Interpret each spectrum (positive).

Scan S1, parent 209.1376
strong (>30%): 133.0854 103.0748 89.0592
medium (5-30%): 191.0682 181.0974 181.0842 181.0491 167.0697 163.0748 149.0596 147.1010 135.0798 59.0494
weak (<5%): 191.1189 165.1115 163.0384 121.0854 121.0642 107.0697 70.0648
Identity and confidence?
Likely COCCOCCOCCOCCO (C9H20O5, [M+H]+). Class: Organooxygen compounds. (p = 0.79). tR 2.4 min.
Annotated peaks: 165.1115 C7H17O4+ loss of C2H4O; 147.1010 C7H15O3+ (piece *CCOCCOCCOC); 133.0854 C6H13O3+ loss of C3H8O2; 121.0854 C5H13O3+ loss of C4H8O2; 121.0642 C8H9O+ loss of CH12O4; 103.0748 C5H11O2+ (piece *CCOCCOC); 89.0592 C4H9O2+; 59.0494 C3H7O+
Candidates for C9H20O5 [M+H]+, with the chance of each: COCCOCCOCCOCCO (0.79); none of these (0.21)

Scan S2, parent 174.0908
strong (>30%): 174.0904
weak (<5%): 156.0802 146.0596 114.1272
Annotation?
C11H12NO+; most likely C11H11NO as [M+H]+. No structure assigned. (p = 0.87). tR 2.5 min.
Annotated peaks: 174.0904 precursor; 156.0802 C11H10N+ loss of H2O; 146.0596 C9H8NO+ loss of C2H4

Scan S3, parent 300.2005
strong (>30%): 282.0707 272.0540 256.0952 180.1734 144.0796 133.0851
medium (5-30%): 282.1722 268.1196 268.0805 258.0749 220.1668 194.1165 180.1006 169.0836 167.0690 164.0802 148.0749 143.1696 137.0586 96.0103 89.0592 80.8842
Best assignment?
Ion formula probably C12H30NO7+. This scan alone may not settle the call. tR 2.6 min.

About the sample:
Source given for the study: environmental samples
MS platform: LTQ Orbitrap Elite
Study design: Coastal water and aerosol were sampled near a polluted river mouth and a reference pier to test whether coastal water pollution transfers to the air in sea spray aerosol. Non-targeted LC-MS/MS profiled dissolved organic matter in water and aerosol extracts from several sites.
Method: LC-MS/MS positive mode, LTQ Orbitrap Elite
Site: Border Field
Latitude and longitude as deposited: 32.54 N, 117.12 W
Setting: coastal air
Material: aerosol
Title: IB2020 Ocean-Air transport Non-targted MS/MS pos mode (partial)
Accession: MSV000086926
